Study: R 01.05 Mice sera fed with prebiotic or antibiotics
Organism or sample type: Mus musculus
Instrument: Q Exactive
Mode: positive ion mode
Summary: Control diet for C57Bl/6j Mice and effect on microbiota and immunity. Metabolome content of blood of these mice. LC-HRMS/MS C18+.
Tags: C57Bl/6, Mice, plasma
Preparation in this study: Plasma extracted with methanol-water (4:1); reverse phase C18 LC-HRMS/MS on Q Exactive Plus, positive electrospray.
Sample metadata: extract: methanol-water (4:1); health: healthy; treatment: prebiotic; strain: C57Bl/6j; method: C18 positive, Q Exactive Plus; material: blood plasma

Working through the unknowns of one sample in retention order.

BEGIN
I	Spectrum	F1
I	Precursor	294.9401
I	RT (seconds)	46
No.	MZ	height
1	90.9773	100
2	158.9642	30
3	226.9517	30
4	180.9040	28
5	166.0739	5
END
Likely inorganic or metal-containing ion.

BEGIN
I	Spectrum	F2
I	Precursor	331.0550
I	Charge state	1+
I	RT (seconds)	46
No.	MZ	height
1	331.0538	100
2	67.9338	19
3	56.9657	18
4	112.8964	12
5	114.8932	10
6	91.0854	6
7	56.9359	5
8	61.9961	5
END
Likely inorganic or metal-containing ion.

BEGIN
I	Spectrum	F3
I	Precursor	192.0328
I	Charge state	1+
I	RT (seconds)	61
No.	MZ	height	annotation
1	146.0274	100	C5H8NO2S+
2	88.0401	47	C3H6NO2+
3	100.0222	37	C4H6NS+
4	58.9959	32	C2H3S+
5	86.9907	20	C3H3OS+
6	105.0010	14	C3H5O2S+
7	192.0334	9	precursor
8	60.0453	4
9	175.0069	3
10	124.1529	2
11	129.0010	2
END
[M+H]+ of C6H9NO4S; best candidate, uncertain: 2-methyl-1,3-thiazolidine-2,4-dicarboxylic acid, CC1(C(=O)O)NC(C(=O)O)CS1. Likely class: Carboxylic acids and derivatives.
Possible structures for C6H9NO4S [M+H]+ (probability): 0.61 2-methyl-1,3-thiazolidine-2,4-dicarboxylic acid, CC1(C(=O)O)NC(C(=O)O)CS1; 0.06 2-(carboxymethyl)-1,3-thiazolidine-4-carboxylic acid, O=C(O)CC1NC(C(=O)O)CS1; 0.06 thiomorpholine-3,5-dicarboxylic acid, O=C(O)C1CSCC(C(=O)O)N1; 0.05 thiomorpholine-2,5-dicarboxylic acid, O=C(O)C1CSC(C(=O)O)CN1; 0.04 2-methyl-1,3-thiazolidine-2,5-dicarboxylic acid, CC1(C(=O)O)NCC(C(=O)O)S1; 0.18 something else

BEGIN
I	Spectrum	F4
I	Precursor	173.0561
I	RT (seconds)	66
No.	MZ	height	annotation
1	116.0711	100
2	99.0560	63	C4H7N2O+
3	70.0660	60	C4H8N+
4	173.0564	19	precursor
5	127.0505	15	C5H7N2O2+
6	145.0975	15
7	56.0505	15	C3H6N+
8	58.0661	13	C3H8N+
9	102.0557	9	C4H8NO2+
10	127.0870	8
11	67.0550	5	C5H7+
12	155.0452	5	C6H7N2O3+
13	109.1018	4
14	70.0297	3
15	81.0705	3
END
Composition C6H9N2O4+; not identified further.
Possible structures for C6H8N2O4 [M+H]+ (probability): 0.27 2-(4-methyl-2,5-dioxoimidazolidin-1-yl)acetic acid, CC1NC(=O)N(CC(=O)O)C1=O; 0.03 2-(2,3-dioxopiperazin-1-yl)acetic acid, O=C(O)CN1CCNC(=O)C1=O; 0.70 something else

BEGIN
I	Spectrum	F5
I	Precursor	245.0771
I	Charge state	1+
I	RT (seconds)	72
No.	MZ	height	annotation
1	142.0324	100
2	125.0350	57	C5H5N2O2+
3	209.0565	52	C9H9N2O4+
4	155.0457	28	C6H7N2O3+
5	191.0459	28	C9H7N2O3+
6	80.0505	28	C5H6N+
7	100.0400	23	C4H6NO2+
8	170.0276	19
9	179.0456	18	C8H7N2O3+
10	114.0377	13
11	163.0506	12	C8H7N2O2+
12	116.0713	11	C5H10NO2+
13	84.0452	10	C4H6NO+
14	167.0464	9	C7H7N2O3+
15	55.0189	8	C3H3O+
16	96.0452	8	C5H6NO+
17	68.0502	8	C4H6N+
18	112.0762	7	C6H10NO+
19	84.0814	7	C5H10N+
20	166.0503	7	C8H8NO3+
21	133.0077	7
22	104.1079	7
23	56.0507	6	C3H6N+
24	58.0661	6	C3H8N+
25	93.0372	5
END
[M+H]+ of C9H12N2O6; best candidate, uncertain: Pseudouridine, O=c1[nH]cc(C2OC(CO)C(O)C2O)c(=O)[nH]1.
Possible structures for C9H12N2O6 [M+H]+ (probability): 0.52 Pseudouridine, O=c1[nH]cc(C2OC(CO)C(O)C2O)c(=O)[nH]1; 0.09 5-(3,4,5-trihydroxyoxan-2-yl)-1H-pyrimidine-2,4-dione, O=c1[nH]cc(C2OCC(O)C(O)C2O)c(=O)[nH]1; 0.04 O=c1[nH]cc(C2(O)CC(O)C(CO)O2)c(=O)[nH]1; 0.04 O=C1C=NC(C2OC(CO)C(O)C2O)C(=O)N1; 0.31 something else

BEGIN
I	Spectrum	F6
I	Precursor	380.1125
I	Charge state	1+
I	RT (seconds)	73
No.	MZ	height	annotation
1	150.0588	100	C5H12NO2S+
2	56.0504	68	C3H6N+
3	104.0534	40	C4H10NS+
4	133.0322	33	C5H9O2S+
5	231.0616	25	C8H11N2O6+
6	61.0117	22	C2H5S+
7	157.0611	15	C6H9N2O3+
8	85.0766	8	C4H9N2+
9	102.0557	8	C4H8NO2+
10	84.8841	6
11	314.2398	6
12	152.8120	6
13	71.9924	5
END
Likely formula C13H21N3O8S ([M+H]+, ion C13H22N3O8S+).
Possible structures for C13H21N3O8S [M+H]+ (probability): 0.13 Asp-Asp-Met, CSCCC(NC(=O)C(CC(=O)O)NC(=O)C(N)CC(=O)O)C(=O)O; 0.05 CSCCC(NC(=O)C(CC(C(=O)O)C(=O)O)NC(=O)CN)C(=O)O (in silico); 0.04 CSCCC(NC(=O)C(CCC(=O)O)NC(=O)C(N)C(=O)O)C(=O)O (in silico); 0.78 something else

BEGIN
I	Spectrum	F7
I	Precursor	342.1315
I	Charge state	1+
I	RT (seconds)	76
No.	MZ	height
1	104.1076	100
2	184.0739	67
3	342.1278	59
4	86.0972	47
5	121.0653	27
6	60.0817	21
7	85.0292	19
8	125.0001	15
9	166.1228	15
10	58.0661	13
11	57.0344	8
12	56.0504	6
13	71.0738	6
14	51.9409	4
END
Ranked ion formulas (unconfirmed): C12H25NO8P+, score 0.79; C17H21NNaO5+, score 0.12. If C12H25NO8P+: fragment formulas: 184.0739 C5H15NO4P+, 166.1228 C10H16NO+, 125.0001 C2H6O4P+, 121.0653 C8H9O+, 104.1076 C5H14NO+, 86.0972 C5H12N+, 85.0292 C4H5O2+, 60.0817 C3H10N+, 58.0661 C3H8N+, 57.0344 C3H5O+, 56.0504 C3H6N+. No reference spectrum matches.

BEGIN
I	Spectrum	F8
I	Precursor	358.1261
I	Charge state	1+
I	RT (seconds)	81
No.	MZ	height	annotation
1	104.1076	100	C5H14NO+
2	358.1270	70	precursor
3	86.0972	52	C5H12N+
4	184.0737	51	C5H15NO4P+
5	60.0817	29	C3H10N+
6	125.0002	19	C2H6O4P+
7	57.0344	7	C3H5O+
8	71.0738	7
9	85.0404	7
10	101.0242	6	C4H5O3+
11	131.0453	5
12	340.1139	3
13	55.0188	3
14	175.0605	3
15	76.0225	3
16	72.9882	2
END
A weak lead: LPC 4:1;O2, C12H24NO9P, [M+H]+.

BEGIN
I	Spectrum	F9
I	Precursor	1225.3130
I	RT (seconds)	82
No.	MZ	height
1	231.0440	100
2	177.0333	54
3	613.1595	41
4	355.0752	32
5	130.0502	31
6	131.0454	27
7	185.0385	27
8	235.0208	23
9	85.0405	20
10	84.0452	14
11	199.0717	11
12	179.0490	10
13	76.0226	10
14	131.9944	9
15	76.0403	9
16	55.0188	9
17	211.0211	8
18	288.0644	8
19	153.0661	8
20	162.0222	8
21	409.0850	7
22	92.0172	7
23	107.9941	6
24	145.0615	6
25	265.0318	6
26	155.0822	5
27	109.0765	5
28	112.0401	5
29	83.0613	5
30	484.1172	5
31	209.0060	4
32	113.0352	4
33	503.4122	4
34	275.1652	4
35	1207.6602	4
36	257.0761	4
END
By mass alone: 155.0822 C7H11N2O2+, 145.0615 C5H9N2O3+, 130.0502 C5H8NO3+, 112.0401 C5H6NO2+, 109.0765 C6H9N2+, 85.0405 C3H5N2O+, 84.0452 C4H6NO+, 83.0613 C4H7N2+, 76.0403 C2H6NO2+, 55.0188 C3H3O+. Formula: undetermined. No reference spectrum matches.

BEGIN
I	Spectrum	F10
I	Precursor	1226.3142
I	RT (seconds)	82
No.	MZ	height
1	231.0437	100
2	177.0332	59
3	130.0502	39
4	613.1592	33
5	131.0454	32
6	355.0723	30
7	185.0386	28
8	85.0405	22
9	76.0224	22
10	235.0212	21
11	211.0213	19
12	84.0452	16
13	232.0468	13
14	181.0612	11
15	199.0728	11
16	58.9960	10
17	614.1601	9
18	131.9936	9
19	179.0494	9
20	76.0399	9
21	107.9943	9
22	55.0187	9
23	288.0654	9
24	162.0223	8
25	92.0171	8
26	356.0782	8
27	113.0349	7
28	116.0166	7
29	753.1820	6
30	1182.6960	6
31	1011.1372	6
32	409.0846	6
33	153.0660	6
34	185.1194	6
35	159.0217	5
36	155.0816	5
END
By mass alone: 130.0502 C5H8NO3+, 113.0349 C4H5N2O2+, 85.0405 C3H5N2O+, 84.0452 C4H6NO+, 76.0399 C2H6NO2+, 55.0187 C3H3O+. Commonly read as 84.0452 (glutamate or glutamine fragment), though other structures fit. Formula: undetermined. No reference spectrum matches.

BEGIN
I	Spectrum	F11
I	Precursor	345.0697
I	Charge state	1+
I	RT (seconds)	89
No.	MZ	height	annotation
1	345.0696	100	precursor
2	112.1000	12
3	70.0660	7	C4H8N+
4	302.0211	7
5	257.0583	5
6	332.3004	5
7	86.0970	5	C5H12N+
8	60.0840	4
END
Tentative composition C11H18KN2O8+. This ion alone may not settle the call.

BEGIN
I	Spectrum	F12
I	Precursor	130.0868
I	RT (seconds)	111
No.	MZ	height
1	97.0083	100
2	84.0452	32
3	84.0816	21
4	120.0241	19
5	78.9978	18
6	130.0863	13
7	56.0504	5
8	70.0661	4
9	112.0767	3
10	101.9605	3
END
Composition C6H12NO2+; not identified further. Much of the strong signal is not assigned to this ion.

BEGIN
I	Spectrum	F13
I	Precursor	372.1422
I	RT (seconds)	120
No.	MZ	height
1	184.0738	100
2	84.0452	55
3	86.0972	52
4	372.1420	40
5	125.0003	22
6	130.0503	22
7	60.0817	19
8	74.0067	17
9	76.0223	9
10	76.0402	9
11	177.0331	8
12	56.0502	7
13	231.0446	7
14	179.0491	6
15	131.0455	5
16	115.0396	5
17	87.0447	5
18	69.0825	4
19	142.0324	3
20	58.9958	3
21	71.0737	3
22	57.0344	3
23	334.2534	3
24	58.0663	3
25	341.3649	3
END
By mass alone: 130.0503 C5H8NO3+, 86.0972 C5H12N+, 84.0452 C4H6NO+, 76.0402 C2H6NO2+, 60.0817 C3H10N+, 56.0502 C3H6N+. Commonly read as 84.0452 (glutamate or glutamine fragment), though other structures fit. Formula: undetermined. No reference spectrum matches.

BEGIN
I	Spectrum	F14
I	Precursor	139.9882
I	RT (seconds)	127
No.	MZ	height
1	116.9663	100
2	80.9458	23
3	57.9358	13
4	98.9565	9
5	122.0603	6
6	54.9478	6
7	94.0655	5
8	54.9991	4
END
Likely inorganic or metal-containing ion.

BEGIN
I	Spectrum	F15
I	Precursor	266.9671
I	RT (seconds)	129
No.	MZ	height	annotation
1	140.9950	100	C2H6O5P+
2	168.9901	66	C3H6O6P+
3	98.9848	39	H4O4P+
4	266.9659	10	precursor
5	57.0707	9
6	119.9261	6
7	94.1294	5
8	98.1286	5
END
[M+H]+ of C3H8O10P2; best candidate, uncertain: 2,3-Bisphosphoglyceric acid, O=C(O)C(COP(=O)(O)O)OP(=O)(O)O.
Possible structures for C3H8O10P2 [M+H]+ (probability): 0.57 2,3-Bisphosphoglyceric acid, O=C(O)C(COP(=O)(O)O)OP(=O)(O)O; 0.09 1,3-Bisphosphoglyceric acid, O=C(OP(=O)(O)O)C(O)COP(=O)(O)O; 0.03 (1,2-dihydroxy-3-oxo-3-phosphonooxypropyl)phosphonic acid, O=C(OP(=O)(O)O)C(O)C(O)P(=O)(O)O; 0.31 something else

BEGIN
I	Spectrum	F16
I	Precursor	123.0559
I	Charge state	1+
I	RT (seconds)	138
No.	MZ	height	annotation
1	123.0557	100	precursor
2	80.0503	20	C5H6N+
3	95.0498	13
4	96.0451	7	C5H6NO+
5	112.0399	4
6	79.0550	3
7	81.0707	3
8	67.0551	3	C5H7+
9	53.0395	3	C4H5+
10	106.0297	2	C6H4NO+
11	108.9206	1
12	80.1111	1
13	111.9601	1
END
[M+H]+ of C6H6N2O, probably Nicotinamide, NC(=O)c1cccnc1.
Possible structures for C6H6N2O [M+H]+ (probability): 0.82 Nicotinamide, NC(=O)c1cccnc1; 0.18 something else
